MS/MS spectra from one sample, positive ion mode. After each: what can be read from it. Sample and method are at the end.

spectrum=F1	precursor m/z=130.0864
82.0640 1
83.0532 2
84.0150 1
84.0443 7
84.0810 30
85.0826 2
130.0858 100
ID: Tentatively Pipecolic acid, O=C(O)C1CCCCN1 (C6H11NO2, [M+H]+). It comes off at 18 s.
Assigned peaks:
  130.0858 = C6H12NO2+ precursor
  84.0810 = C5H10N+ (loss of CH2O2)
  84.0443 = C4H6NO+ (loss of C2H6O)
  82.0640 = C5H8N+ (loss of CH4O2)
Candidates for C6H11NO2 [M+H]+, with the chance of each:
  Pipecolic acid, O=C(O)C1CCCCN1, p=0.69
  none of these, p=0.31

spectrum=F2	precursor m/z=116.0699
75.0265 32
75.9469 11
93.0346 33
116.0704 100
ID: Ion formula probably C5H10NO2+. It comes off at 28 s.

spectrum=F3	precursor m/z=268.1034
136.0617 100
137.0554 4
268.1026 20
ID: [M+H]+ of C10H13N5O4, probably Adenosine, Nc1ncnc2c1ncn2C1OC(CO)C(O)C1O. It comes off at 32 s.
Assigned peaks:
  268.1026 = C10H14N5O4+ precursor
  137.0554 = C3H9N2O4+
  136.0617 = C5H6N5+ protonated adenine
Candidates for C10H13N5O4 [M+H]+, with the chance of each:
  Adenosine, Nc1ncnc2c1ncn2C1OC(CO)C(O)C1O, p=0.79
  none of these, p=0.21

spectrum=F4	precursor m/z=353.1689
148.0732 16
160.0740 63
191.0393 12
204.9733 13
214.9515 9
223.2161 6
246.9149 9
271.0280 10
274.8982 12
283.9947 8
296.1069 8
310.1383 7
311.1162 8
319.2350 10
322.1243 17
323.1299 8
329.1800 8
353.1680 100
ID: Composition C17H25N2O6+; not identified further. A better scan would help confirm this. It comes off at 35 s.

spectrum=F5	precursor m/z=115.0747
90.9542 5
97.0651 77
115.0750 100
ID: Ion C6H11O2+, likely [M+H]+ of C6H10O2; structure open. It comes off at 66 s.
Assigned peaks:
  115.0750 = C6H11O2+ precursor
  97.0651 = C6H9O+ (loss of H2O)

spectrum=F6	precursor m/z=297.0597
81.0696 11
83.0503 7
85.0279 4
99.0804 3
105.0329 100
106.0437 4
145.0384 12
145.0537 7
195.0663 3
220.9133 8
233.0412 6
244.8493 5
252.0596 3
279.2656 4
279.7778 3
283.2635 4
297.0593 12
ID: Ion C13H13O8+, likely [M+H]+ of C13H12O8; structure open. A better scan would help confirm this. It comes off at 71 s.
Assigned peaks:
  297.0593 = C13H13O8+ precursor
  105.0329 = C7H5O+
  83.0503 = C5H7O+
  81.0696 = C6H9+
Candidates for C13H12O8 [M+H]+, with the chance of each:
  2-(2-benzoyloxy-2-oxoethyl)-2-hydroxybutanedioic acid, O=C(O)CC(O)(CC(=O)OC(=O)c1ccccc1)C(=O)O, p=0.08
  2-benzoyloxypropane-1,2,3-tricarboxylic acid, O=C(O)CC(CC(=O)O)(OC(=O)c1ccccc1)C(=O)O, p=0.05
  none of these, p=0.87

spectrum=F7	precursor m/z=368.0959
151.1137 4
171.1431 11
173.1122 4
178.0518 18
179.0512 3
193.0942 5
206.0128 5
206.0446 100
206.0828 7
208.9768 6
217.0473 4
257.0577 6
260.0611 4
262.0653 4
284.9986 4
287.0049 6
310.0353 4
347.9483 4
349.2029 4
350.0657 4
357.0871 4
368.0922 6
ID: Ion C16H18NO9+, likely [M+H]+ of C16H17NO9; structure open. A better scan would help confirm this. It comes off at 73 s.
Assigned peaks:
  368.0922 = C16H18NO9+ precursor
  217.0473 = C12H9O4+
  206.0446 = C10H8NO4+
Candidates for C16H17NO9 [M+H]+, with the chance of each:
  Xanthurenate-8-O-glucoside, O=C(O)c1cc(O)c2cccc(OC3OC(CO)C(O)C(O)C3O)c2n1, p=0.17
  O=C(O)c1cc(OC2OC(CO)C(O)C(O)C2O)c2cccc(O)c2n1, p=0.03
  none of these, p=0.80

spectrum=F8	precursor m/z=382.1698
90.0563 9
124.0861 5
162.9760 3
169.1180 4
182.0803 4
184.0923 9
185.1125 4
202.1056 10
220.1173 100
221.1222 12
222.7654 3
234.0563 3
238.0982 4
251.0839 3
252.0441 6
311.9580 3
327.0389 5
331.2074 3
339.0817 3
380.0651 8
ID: Tentatively CC(C)(COC1OC(CO)C(O)C(O)C1O)C(O)C(=O)NCCC(=O)O or a related isomer (C15H27NO10, [M+H]+). A better scan would help confirm this. It comes off at 74 s.
Assigned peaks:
  220.1173 = C9H18NO5+
  202.1056 = C9H16NO4+
Candidates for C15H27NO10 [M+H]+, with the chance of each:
  CC(C)(COC1OC(CO)C(O)C(O)C1O)C(O)C(=O)NCCC(=O)O, p=0.21
  none of these, p=0.79

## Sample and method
Source: Citrus sinensis
Acquired on: maXis 4G
Study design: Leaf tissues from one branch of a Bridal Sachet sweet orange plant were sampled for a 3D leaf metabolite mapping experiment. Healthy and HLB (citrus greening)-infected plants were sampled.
This injection: extract: ethanol (100%); material: leaf
Study: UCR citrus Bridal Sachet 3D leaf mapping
